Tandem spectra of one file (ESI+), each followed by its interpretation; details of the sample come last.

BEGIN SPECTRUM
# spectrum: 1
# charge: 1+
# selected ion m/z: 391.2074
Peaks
* 70.0654 | 104 (C4H8N+)
* 71.0858 | 73 (C5H11+)
* 84.0808 | 97 (C5H10N+)
* 86.0965 | 327 (C5H12N+)
* 116.0705 | 402 (C5H10NO2+)
* 120.0807 | 194 (C8H10N+)
* 129.1021 | 84 (C6H13N2O+)
* 130.0863 | 63 (C6H12NO2+)
* 148.0603 | 82 (C5H10NO4+)
* 149.0233 | 555 (C8H5O3+)
* 164.1069 | 269 (C10H14NO+)
* 166.0863 | 187 (C9H12NO2+)
* 170.0808 | 79 (C8H12NO3+)
* 194.0812 | 70 (C10H12NO3+)
* 194.1173 | 86 (C11H16NO2+)
* 210.1122 | 64 (C11H16NO3+)
* 212.1282 | 152 (C11H18NO3+)
* 227.1025 | 72 (C10H15N2O4+)
* 229.1547 | 243 (C11H21N2O3+)
* 230.1386 | 774 (C11H20NO4+)
* 242.1024 | 62 (C11H16NO5+)
* 276.0752 | 68
* 307.1644 | 1000 (C16H23N2O4+)
* 308.1678 | 76
* 337.1756 | 87 (C17H25N2O5+)
* 355.1864 | 917 (C17H27N2O6+)
* 356.1898 | 90
* 373.1973 | 208 (C17H29N2O7+)
END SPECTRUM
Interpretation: Ion C17H31N2O8+, likely [M+H]+ of C17H30N2O8; structure open. Likely class: Carboxylic acids and derivatives. A better scan would help confirm this. Estimated probability 0.90. It comes off at 0.6 min.
Possible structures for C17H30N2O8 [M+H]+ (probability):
- CC(C)CC(NC(=O)C1CCCN1CC(=O)C(O)C(O)C(O)CO)C(=O)O (in silico) (10%)
- not listed (90%)

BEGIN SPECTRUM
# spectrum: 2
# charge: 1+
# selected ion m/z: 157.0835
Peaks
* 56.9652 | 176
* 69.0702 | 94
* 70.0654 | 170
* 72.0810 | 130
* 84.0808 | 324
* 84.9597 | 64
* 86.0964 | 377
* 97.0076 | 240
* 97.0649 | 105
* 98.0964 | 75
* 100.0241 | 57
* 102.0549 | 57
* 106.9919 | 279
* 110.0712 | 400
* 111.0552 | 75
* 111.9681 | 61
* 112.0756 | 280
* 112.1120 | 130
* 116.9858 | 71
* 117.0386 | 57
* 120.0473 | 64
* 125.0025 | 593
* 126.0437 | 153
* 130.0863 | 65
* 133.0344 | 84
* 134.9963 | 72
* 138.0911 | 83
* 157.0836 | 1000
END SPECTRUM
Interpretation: Small ions: 111.0552 C5H7N2O+, 110.0712 C5H8N3+, 102.0549 C4H8NO2+, 84.0808 C5H10N+. Possible markers: 110.0712 (histidine immonium), 84.0808 (lysine or pipecolate immonium). It comes off at 0.6 min.

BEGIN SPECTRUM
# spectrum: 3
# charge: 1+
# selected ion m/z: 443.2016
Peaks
* 70.0654 | 120 (C4H8N+)
* 72.0810 | 171 (C4H10N+)
* 73.0286 | 57 (C3H5O2+)
* 86.0965 | 196 (C5H12N+)
* 96.0443 | 99 (C5H6NO+)
* 107.0491 | 73 (C7H7O+)
* 116.0705 | 87 (C5H10NO2+)
* 120.0807 | 63 (C8H10N+)
* 121.0648 | 99 (C8H9O+)
* 136.0757 | 380 (C8H10NO+)
* 138.0549 | 86 (C7H8NO2+)
* 150.0914 | 212 (C9H12NO+)
* 187.0751 | 89 (C12H11O2+)
* 196.0967 | 130 (C10H14NO3+)
* 198.1124 | 55 (C10H16NO3+)
* 214.0860 | 150 (C13H12NO2+)
* 216.1229 | 69 (C10H18NO4+)
* 260.0915 | 66
* 280.1165 | 88
* 281.1483 | 140 (C14H21N2O4+)
* 283.1278 | 54 (C13H19N2O5+)
* 313.1532 | 74 (C18H21N2O3+)
* 359.1290 | 52
* 359.1604 | 1000 (C19H23N2O5+)
* 360.1638 | 78
* 389.1715 | 156 (C20H25N2O6+)
* 407.1821 | 284 (C20H27N2O7+)
* 425.1930 | 81 (C20H29N2O8+)
END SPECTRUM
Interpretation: Ion C20H31N2O9+, likely [M+H]+ of C20H30N2O9; structure open. Estimated probability 0.79. It comes off at 0.6 min.
Possible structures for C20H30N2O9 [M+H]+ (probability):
- CC(C)C(NC(=O)C(Cc1ccc(O)cc1)NCC(=O)C(O)C(O)C(O)CO)C(=O)O (in silico) (6%)
- CC(C)C(NCC1(O)OCC(O)C(O)C1O)C(=O)NC(Cc1ccc(O)cc1)C(=O)O (4%)
- not listed (90%)

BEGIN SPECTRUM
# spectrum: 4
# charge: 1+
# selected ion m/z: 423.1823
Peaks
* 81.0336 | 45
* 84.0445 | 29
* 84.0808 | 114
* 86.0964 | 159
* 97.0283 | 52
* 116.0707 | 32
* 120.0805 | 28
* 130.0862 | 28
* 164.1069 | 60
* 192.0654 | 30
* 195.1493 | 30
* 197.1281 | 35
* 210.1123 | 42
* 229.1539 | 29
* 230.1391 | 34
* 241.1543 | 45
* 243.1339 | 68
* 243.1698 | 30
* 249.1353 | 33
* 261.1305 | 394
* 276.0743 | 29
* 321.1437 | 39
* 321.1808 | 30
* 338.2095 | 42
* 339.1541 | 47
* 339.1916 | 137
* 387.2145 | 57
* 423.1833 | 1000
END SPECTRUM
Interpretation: Precursor loses C6H10O5 to 261.1305. Small ions: 120.0805 C8H10N+, 116.0707 C5H10NO2+, 86.0964 C5H12N+, 84.0808 C5H10N+, 84.0445 C4H6NO+, 81.0336 C5H5O+. Possible markers: 86.0964 (leucine or isoleucine immonium), 84.0808 (lysine or pipecolate immonium). It comes off at 0.6 min.

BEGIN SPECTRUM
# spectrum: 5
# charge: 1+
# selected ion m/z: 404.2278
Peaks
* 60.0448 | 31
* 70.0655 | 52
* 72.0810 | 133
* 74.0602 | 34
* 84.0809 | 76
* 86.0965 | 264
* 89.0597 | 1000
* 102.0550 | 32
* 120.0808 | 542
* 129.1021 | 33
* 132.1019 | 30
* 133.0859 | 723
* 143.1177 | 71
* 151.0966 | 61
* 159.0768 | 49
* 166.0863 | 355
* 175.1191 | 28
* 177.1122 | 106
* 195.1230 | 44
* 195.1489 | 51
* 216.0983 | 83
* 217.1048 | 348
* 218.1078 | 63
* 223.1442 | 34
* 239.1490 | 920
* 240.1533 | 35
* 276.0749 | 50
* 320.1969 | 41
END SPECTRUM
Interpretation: Small ions: 120.0808 C8H10N+, 89.0597 C4H9O2+, 86.0965 C5H12N+, 84.0809 C5H10N+, 72.0810 C4H10N+, 70.0655 C4H8N+. Possible markers: 120.0808 (phenylalanine immonium), 89.0597 (polyethylene glycol unit), 86.0965 (leucine or isoleucine immonium). It comes off at 0.6 min.

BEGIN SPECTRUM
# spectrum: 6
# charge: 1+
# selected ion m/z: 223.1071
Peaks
* 56.9652 | 32
* 70.0654 | 51 (C4H8N+)
* 72.0446 | 41 (C3H6NO+)
* 72.0811 | 53 (C4H10N+)
* 84.0809 | 142 (C5H10N+)
* 84.9597 | 31
* 86.0965 | 159 (C5H12N+)
* 90.0548 | 32
* 103.0390 | 45 (C4H7O3+)
* 120.0808 | 1000 (C8H10N+)
* 129.1022 | 49
* 130.0650 | 57 (C9H8N+)
* 130.0860 | 38
* 136.0757 | 37
* 137.0459 | 97
* 137.1077 | 36
* 139.0501 | 95 (C6H7N2O2+)
* 158.0964 | 48
* 166.0863 | 224 (C9H12NO2+)
* 176.0710 | 52 (C10H10NO2+)
* 176.1068 | 244
* 176.9807 | 131
* 177.0992 | 57
* 178.0859 | 40
* 199.9967 | 97
* 200.0770 | 45
* 206.1020 | 37
* 223.1078 | 137 (C11H15N2O3+ (precursor))
END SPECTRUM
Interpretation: Tentatively Glycyl-phenylalanine, NCC(=O)NC(Cc1ccccc1)C(=O)O or a related isomer (C11H14N2O3, [M+H]+). Estimated probability 0.66. It comes off at 0.6 min.
Possible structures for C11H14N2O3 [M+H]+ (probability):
- Glycyl-phenylalanine, NCC(=O)NC(Cc1ccccc1)C(=O)O (66%)
- not listed (34%)

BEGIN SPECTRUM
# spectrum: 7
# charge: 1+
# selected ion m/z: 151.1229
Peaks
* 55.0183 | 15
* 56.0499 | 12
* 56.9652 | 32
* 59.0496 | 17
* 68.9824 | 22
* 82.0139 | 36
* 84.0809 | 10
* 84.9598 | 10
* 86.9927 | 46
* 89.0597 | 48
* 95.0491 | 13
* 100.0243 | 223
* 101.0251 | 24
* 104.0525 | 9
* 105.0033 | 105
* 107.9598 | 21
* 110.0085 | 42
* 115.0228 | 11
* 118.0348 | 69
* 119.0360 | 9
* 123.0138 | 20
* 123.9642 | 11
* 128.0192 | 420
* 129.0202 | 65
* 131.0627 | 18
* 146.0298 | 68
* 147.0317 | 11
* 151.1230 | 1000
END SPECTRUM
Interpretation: Ion formula probably C9H15N2+. A better scan would help confirm this. It comes off at 0.6 min.

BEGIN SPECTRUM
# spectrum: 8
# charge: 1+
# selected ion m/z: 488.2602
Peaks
* 70.0654 | 571 (C4H8N+)
* 72.0809 | 62 (C4H10N+)
* 86.0965 | 184 (C5H12N+)
* 98.0601 | 133 (C5H8NO+)
* 98.0962 | 76 (C6H12N+)
* 116.0705 | 166 (C5H10NO2+)
* 126.0548 | 70 (C6H8NO2+)
* 164.1070 | 262 (C10H14NO+)
* 166.0866 | 64 (C9H12NO2+)
* 194.1174 | 309 (C11H16NO2+)
* 211.1436 | 61 (C11H19N2O2+)
* 212.1280 | 415 (C11H18NO3+)
* 213.1232 | 683 (C10H17N2O3+)
* 217.1182 | 94 (C9H17N2O4+)
* 230.1386 | 1000 (C11H20NO4+)
* 239.1023 | 71 (C11H15N2O4+)
* 248.1494 | 105 (C11H22NO5+)
* 261.1594 | 419 (C15H21N2O2+)
* 289.1539 | 104
* 291.1692 | 230 (C16H23N2O3+)
* 309.1801 | 598 (C16H25N2O4+)
* 326.2074 | 68 (C16H28N3O4+)
* 337.1763 | 107 (C17H25N2O5+)
* 339.1554 | 114 (C16H23N2O6+)
* 404.2183 | 479 (C21H30N3O5+)
* 434.2285 | 242 (C22H32N3O6+)
* 452.2390 | 476 (C22H34N3O7+)
* 470.2500 | 65 (C22H36N3O8+)
END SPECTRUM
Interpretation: Ion C22H38N3O9+, likely [M+H]+ of C22H37N3O9; structure open. Estimated probability 0.84. It comes off at 0.6 min.
Possible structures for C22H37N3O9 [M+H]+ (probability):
- CC(C)CC(NCC(=O)C(O)C(O)C(O)CO)C(=O)N1CCCC1C(=O)N1CCCC1C(=O)O (in silico) (9%)
- CCC(C)C(NCC(=O)C(O)C(O)C(O)CO)C(=O)N1CCCC1C(=O)N1CCCC1C(=O)O (in silico) (5%)
- not listed (86%)

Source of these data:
Organism: Homo sapiens
MS platform: Q Exactive
Study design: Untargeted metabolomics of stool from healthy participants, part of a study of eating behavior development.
Method: C18 RP-UHPLC, Q Exactive, positive mode
Clinical group: healthy
Extract: ethanol-water (9:1)
Material: stool
Title: SEED Group - Eating behavior development in infants
